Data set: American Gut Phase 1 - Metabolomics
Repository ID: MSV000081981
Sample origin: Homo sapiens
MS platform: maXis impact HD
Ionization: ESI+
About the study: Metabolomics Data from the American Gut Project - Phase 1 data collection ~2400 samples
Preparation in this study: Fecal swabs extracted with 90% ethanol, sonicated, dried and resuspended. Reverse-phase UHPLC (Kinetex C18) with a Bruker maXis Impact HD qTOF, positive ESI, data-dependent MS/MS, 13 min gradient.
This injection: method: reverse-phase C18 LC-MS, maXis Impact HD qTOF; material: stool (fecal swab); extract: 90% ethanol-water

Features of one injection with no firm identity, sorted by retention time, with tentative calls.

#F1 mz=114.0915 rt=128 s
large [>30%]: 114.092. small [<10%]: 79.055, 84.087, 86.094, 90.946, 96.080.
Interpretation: C6H12NO+; most likely C6H11NO as [M+H]+. No structure assigned.

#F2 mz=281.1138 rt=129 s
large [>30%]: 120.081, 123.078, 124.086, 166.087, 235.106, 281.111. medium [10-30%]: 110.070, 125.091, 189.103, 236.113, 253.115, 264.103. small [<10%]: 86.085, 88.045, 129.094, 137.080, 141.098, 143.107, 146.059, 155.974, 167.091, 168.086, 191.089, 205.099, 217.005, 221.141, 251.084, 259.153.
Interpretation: By mass alone: 143.107 C8H15O2+, 120.081 C8H10N+. Commonly read as 120.081 (phenylalanine immonium), though other structures fit. Formula: undetermined. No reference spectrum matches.

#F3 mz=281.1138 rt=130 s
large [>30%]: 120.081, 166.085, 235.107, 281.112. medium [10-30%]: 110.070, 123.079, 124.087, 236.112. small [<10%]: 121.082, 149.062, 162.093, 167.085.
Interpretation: C13H17N2O5+; most likely C13H16N2O5 as [M+H]+. No structure assigned. A better scan would help confirm this. Estimated probability 0.92.
Structure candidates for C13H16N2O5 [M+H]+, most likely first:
Asp-Phe, NC(CC(=O)O)C(=O)NC(Cc1ccccc1)C(=O)O 0.30
H-phe-asp-oh, NC(Cc1ccccc1)C(=O)NC(CC(=O)O)C(=O)O 0.24
beta-aspartyl-phenylalanine, NC(CC(=O)NC(Cc1ccccc1)C(=O)O)C(=O)O 0.12
something else 0.34
Peak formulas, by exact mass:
120.081 C8H10N+
235.107 C12H15N2O3+
281.112 precursor

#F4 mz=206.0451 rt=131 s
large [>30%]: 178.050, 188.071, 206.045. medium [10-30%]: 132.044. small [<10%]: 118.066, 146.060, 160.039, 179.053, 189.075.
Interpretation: [M+H]+ of C10H7NO4; probably xanthurenic acid, O=C(O)c1cc(O)c2cccc(O)c2n1 or a near isomer. Estimated probability 0.71.
Structure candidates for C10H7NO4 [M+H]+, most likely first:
xanthurenic acid, O=C(O)c1cc(O)c2cccc(O)c2n1 0.37
something else 0.63
Peak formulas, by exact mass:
118.066 C8H8N+
132.044 C8H6NO+
160.039 C9H6NO2+
178.050 C9H8NO3+
206.045 precursor

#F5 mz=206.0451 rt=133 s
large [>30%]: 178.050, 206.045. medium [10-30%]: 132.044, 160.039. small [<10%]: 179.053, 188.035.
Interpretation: [M+H]+ of C10H7NO4; best candidate, uncertain: xanthurenic acid, O=C(O)c1cc(O)c2cccc(O)c2n1. Class: Quinolines and derivatives. Estimated probability 0.66.
Structure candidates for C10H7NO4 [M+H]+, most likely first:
xanthurenic acid, O=C(O)c1cc(O)c2cccc(O)c2n1 0.66
6-hydroxykynurenic acid, O=C(O)c1cc(=O)c2cc(O)ccc2[nH]1 0.04
something else 0.30
Peak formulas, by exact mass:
132.044 C8H6NO+
160.039 C9H6NO2+
178.050 C9H8NO3+
188.035 C10H6NO3+
206.045 precursor

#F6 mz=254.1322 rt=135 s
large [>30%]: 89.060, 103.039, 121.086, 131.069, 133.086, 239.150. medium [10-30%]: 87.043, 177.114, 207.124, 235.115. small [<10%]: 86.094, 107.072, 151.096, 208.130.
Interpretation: By mass alone: 87.043 C4H7O2+. Formula: undetermined. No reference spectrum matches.

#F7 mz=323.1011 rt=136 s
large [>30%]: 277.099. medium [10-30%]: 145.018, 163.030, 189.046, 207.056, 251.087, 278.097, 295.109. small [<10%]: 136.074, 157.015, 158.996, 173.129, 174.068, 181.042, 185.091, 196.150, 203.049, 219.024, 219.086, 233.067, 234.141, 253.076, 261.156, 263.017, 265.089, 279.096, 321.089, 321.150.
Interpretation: Ion formula probably C16H16N2NaO4+. A better scan would help confirm this.

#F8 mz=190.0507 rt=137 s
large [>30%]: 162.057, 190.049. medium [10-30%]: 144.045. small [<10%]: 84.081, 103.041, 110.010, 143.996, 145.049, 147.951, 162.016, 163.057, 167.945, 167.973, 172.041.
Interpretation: Composition C10H8NO3+; not identified further. A better scan would help confirm this.

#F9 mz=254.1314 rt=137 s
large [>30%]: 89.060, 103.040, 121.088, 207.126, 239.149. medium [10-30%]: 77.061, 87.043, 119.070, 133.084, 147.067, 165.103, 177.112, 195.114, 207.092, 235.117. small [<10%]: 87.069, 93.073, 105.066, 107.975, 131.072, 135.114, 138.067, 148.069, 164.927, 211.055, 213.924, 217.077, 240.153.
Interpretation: Probably not a sample metabolite as such: magnesium adduct ion, MgC8H21N3O3Na+. Estimated probability 0.52.

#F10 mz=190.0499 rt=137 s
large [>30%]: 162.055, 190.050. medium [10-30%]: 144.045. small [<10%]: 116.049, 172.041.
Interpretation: [M+H]+ of C10H7NO3, probably Kynurenic acid, O=C(O)c1cc(=O)c2ccccc2[nH]1. Class: Quinolines and derivatives. Estimated probability 0.78.
Structure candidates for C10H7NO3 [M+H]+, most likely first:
Kynurenic acid, O=C(O)c1cc(=O)c2ccccc2[nH]1 0.78
8-hydroxy-2-quinolinecarboxylic acid, O=C(O)c1ccc2cccc(O)c2n1 0.05
something else 0.17
Peak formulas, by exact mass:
116.049 C8H6N+
144.045 C9H6NO+
162.055 C9H8NO2+
190.050 precursor

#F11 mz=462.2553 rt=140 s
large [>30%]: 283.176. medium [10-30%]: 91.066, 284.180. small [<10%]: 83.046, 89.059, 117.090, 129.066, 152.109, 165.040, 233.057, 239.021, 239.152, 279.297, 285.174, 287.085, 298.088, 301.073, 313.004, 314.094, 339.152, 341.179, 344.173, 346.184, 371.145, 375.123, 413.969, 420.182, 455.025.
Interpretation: C18H40NO12+; most likely C18H36O12 as [M+NH4]+. No structure assigned. A better scan would help confirm this. Estimated probability 0.90.
Structure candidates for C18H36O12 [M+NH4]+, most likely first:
OCCOCCOCCOCCOCCOCCOC1OC(CO)C(O)C(O)C1O (in silico) 0.17
something else 0.83
Peak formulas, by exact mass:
89.059 C4H9O2+
117.090 C6H13O2+
165.040 C5H9O6+
283.176 C12H27O7+
341.179 C14H29O9+

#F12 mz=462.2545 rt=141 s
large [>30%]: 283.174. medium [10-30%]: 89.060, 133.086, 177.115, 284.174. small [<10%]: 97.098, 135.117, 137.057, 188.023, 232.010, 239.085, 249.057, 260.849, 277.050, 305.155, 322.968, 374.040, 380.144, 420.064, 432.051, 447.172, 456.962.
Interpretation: Ion formula probably C18H40NO12+. Another ion of the same compound would help confirm this. Estimated probability 0.58.
Peak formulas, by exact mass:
89.060 C4H9O2+
135.117 C10H15+
177.115 C11H15NO+•
283.174 C12H27O7+

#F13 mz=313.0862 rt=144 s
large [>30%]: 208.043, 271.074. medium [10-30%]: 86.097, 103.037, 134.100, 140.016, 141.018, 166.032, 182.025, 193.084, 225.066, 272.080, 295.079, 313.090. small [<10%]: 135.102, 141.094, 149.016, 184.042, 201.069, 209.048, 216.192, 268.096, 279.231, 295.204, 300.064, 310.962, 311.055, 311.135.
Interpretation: Ion formula probably C13H17N2O5S+. Estimated probability 0.58.
Structure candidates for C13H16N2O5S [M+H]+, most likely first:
Acetaminophen mercapturate, CC(=O)Nc1ccc(O)c(SCC(NC(C)=O)C(=O)O)c1 0.38
something else 0.62
Peak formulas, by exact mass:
86.097 C5H12N+
140.016 C6H6NOS+
141.018 C6H5O4+
149.016 C7H5N2S+
166.032 C8H8NOS+
184.042 C8H10NO2S+
201.069 C8H13N2O2S+
208.043 C10H10NO2S+
225.066 C13H9N2O2+
271.074 C11H15N2O4S+

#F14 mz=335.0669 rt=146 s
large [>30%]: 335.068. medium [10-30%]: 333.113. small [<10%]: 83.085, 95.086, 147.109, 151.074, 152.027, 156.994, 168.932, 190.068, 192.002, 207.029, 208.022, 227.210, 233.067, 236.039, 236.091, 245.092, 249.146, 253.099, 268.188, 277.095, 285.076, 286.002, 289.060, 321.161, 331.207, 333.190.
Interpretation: Composition C13H16N2NaO5S+; not identified further. Another ion of the same compound would help confirm this.

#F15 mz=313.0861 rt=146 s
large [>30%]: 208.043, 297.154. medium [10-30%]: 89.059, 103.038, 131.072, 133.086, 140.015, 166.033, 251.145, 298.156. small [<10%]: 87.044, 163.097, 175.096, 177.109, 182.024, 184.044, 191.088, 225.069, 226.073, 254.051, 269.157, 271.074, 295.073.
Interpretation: Composition C13H17N2O5S+; not identified further.

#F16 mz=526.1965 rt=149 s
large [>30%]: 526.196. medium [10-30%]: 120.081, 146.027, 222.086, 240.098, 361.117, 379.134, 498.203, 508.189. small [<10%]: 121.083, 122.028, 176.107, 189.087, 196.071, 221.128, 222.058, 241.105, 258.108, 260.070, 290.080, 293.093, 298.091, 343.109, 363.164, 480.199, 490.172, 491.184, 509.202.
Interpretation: Losses from the precursor: CO to 498.203. By mass alone: 120.081 C8H10N+. Commonly read as 120.081 (phenylalanine immonium), though other structures fit. Formula: undetermined. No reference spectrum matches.

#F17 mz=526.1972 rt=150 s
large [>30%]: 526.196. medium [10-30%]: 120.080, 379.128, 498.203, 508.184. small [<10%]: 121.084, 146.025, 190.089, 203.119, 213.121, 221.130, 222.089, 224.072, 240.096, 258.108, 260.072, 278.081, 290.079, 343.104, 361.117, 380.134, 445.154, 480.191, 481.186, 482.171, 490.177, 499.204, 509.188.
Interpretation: Losses from the precursor: CO to 498.203, 2 H2O to 490.177, CH2O2 to 480.191. By mass alone: 120.080 C8H10N+. Commonly read as 120.080 (phenylalanine immonium), though other structures fit. Formula: undetermined. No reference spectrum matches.

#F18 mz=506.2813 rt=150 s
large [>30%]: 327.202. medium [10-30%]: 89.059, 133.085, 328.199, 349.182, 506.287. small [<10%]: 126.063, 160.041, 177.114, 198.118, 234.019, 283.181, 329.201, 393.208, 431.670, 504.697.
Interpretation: C20H44NO13+; most likely C20H40O13 as [M+NH4]+. No structure assigned. A better scan would help confirm this. Estimated probability 0.87.
Structure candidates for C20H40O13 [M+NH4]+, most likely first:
OCCOCCOCCOCCOCCOCCOCCOC1OC(CO)C(O)C(O)C1O (in silico) 0.16
something else 0.84
Peak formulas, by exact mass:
327.202 C14H31O8+
506.287 precursor

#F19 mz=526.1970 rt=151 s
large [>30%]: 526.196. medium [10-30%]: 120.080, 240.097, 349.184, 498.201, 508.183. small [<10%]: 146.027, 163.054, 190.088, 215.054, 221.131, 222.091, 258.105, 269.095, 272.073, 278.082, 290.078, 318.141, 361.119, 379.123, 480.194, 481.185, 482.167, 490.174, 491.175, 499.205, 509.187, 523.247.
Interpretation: Ion formula probably C30H28N3O6+. Estimated probability 0.57.
Peak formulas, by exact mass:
120.080 C8H10N+
163.054 C13H7+
215.054 C9H11O6+
222.091 C15H12NO+
240.097 C10H14N3O4+
258.105 C19H14O+•
278.082 C17H12NO3+
290.078 C13H12N3O5+
349.184 C26H23N+•
361.119 C21H17N2O4+
379.123 C28H15N2+
480.194 C29H26N3O4+
490.174 C30H24N3O4+
498.201 C29H28N3O5+
526.196 precursor
